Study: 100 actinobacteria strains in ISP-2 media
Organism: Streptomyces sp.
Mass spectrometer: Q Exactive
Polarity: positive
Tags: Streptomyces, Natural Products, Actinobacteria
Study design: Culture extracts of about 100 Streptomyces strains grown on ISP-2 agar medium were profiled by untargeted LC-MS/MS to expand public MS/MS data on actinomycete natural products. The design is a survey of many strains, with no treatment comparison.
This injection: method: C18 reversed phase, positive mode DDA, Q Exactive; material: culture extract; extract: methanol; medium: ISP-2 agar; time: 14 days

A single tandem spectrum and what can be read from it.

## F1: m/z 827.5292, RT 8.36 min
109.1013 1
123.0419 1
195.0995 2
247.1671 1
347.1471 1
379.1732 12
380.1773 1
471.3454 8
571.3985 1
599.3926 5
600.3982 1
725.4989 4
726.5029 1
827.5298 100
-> Likely formula C46H76O11 ([M+Na]+, ion C46H76NaO11+). This ion alone may not settle the call. Confidence 0.70.
Annotated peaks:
m/z 827.5298 C46H76NaO11+ precursor
m/z 471.3454 C28H48NaO4+
m/z 379.1732 C18H28NaO7+
m/z 347.1471 C17H24NaO6+
m/z 247.1671 C14H24NaO2+
m/z 195.0995 C9H16NaO3+
m/z 123.0419 C5H8NaO2+
m/z 109.1013 C8H13+
